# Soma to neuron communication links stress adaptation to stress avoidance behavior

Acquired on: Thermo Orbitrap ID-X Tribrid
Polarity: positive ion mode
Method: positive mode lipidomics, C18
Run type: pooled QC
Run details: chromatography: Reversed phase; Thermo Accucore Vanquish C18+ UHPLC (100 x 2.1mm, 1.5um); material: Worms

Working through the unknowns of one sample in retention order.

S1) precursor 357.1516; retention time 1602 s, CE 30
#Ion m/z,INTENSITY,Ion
119.948,932,
123.042,989,C5H8NaO2+
209.078,1000,C9H14NaO4+
339.666,827,
Annotation: Ion formula probably C15H26NaO8+. Another ion of the same compound would help confirm this. Confidence 0.74. The spectrum may be mixed.

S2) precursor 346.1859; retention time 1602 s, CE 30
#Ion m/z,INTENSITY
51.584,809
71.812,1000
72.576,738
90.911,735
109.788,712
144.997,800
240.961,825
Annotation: Ion formula probably C16H28NO7+. This scan alone may not settle the call. Much of the strong signal is not assigned to this ion. The spectrum may be mixed.

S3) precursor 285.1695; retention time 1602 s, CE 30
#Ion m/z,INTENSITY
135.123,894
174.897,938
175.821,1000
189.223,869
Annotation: Ion formula probably C15H25O5+. Another ion of the same compound would help confirm this. Much of the strong signal is not assigned to this ion. The spectrum may be mixed.

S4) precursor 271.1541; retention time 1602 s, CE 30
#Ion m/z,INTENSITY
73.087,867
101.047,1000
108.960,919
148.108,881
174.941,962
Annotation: Ion formula probably C14H23O5+. Another ion of the same compound would help confirm this. Much of the strong signal is not assigned to this ion. The spectrum may be mixed.

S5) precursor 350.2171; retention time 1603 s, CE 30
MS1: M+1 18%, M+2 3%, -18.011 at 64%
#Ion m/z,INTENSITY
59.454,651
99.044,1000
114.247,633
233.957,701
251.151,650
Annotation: Ion formula C16H32NO7+; adduct and structure open. This scan alone may not settle the call. Much of the strong signal is not assigned to this ion.

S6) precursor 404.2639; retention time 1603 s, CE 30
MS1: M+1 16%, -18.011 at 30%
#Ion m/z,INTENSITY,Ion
59.060,260,
62.087,308,
74.097,218,C4H12N+
88.112,1000,C5H14N+
97.065,383,C6H9O+
99.044,360,C5H7O2+
Annotation: Ion formula probably C20H38NO7+. Another ion of the same compound would help confirm this. Confidence 0.66.

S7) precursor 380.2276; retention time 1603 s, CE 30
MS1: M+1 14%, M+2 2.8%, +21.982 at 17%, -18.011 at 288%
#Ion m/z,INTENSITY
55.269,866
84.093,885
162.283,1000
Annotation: Ion formula C17H34NO8+; adduct and structure open. This scan alone may not settle the call. Much of the strong signal is not assigned to this ion.

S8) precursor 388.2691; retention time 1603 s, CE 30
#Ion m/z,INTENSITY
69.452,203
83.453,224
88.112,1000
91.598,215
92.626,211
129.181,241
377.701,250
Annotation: Ion formula probably C20H38NO6+. This scan alone may not settle the call. Much of the strong signal is not assigned to this ion. The spectrum may be mixed.

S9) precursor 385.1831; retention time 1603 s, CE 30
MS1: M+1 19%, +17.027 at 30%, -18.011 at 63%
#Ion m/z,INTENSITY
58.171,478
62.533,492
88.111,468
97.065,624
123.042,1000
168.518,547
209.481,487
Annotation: Ion formula C17H30NaO8+; adduct and structure open. Another ion of the same compound would help confirm this. Much of the strong signal is not assigned to this ion.

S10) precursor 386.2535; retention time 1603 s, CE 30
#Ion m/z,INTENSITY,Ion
50.174,282,
65.409,258,
88.112,1000,C5H14N+
106.495,257,
109.065,409,C7H9O+
242.546,327,
Annotation: Ion formula probably C20H36NO6+. This scan alone may not settle the call. Confidence 0.77. The spectrum may be mixed.

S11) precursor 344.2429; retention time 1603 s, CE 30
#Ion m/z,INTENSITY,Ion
63.974,286,
88.112,1000,C5H14N+
88.926,277,
102.128,282,C6H16N+
115.997,254,C3H2NO4+
177.937,305,
310.891,283,
Annotation: Ion formula probably C18H34NO5+. Confidence 0.59. The spectrum may be mixed.

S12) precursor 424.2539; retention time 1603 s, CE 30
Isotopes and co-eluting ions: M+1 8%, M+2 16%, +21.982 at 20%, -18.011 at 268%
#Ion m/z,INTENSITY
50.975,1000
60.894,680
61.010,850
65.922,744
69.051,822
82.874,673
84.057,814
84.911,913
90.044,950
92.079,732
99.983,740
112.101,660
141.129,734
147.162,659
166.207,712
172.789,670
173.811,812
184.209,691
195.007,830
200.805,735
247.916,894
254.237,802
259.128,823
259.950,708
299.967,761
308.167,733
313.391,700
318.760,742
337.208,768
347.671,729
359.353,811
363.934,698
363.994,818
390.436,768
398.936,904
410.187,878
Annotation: Ion formula probably C19H38NO9+. Another ion of the same compound would help confirm this. Much of the strong signal is not assigned to this ion.

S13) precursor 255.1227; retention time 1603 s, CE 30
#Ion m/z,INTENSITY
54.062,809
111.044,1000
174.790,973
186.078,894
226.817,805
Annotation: Ion formula probably C13H19O5+. Another ion of the same compound would help confirm this. Much of the strong signal is not assigned to this ion. The spectrum may be mixed.

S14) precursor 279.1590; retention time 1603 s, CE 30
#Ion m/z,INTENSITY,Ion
57.528,144,
149.023,1000,C8H5O3+
Annotation: Ion formula C16H23O4+; adduct and structure open. This scan alone may not settle the call. Confidence 0.91. The spectrum may be mixed.
Chance of each structure for C16H22O4 [M+H]+: Dibutyl phthalate, CCCCOC(=O)c1ccccc1C(=O)OCCCC: 0.21; Diisobutyl phthalate, CC(C)COC(=O)c1ccccc1C(=O)OCC(C)C: 0.03; Octyl hydrogen phthalate, CCCCCCCCOC(=O)c1ccccc1C(=O)O: 0.03; not listed: 0.73

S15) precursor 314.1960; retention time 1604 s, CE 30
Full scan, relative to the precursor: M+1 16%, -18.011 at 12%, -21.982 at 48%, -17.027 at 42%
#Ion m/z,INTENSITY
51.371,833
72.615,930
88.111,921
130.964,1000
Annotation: Ion formula probably C16H28NO5+. Another ion of the same compound would help confirm this. Much of the strong signal is not assigned to this ion.

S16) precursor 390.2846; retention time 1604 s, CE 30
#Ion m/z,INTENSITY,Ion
81.689,395,
88.112,856,C5H14N+
96.685,418,
149.024,1000,C8H5O3+
218.027,350,
334.539,354,
Annotation: Ion formula probably C20H40NO6+. Another ion of the same compound would help confirm this. Confidence 0.73. The spectrum may be mixed.
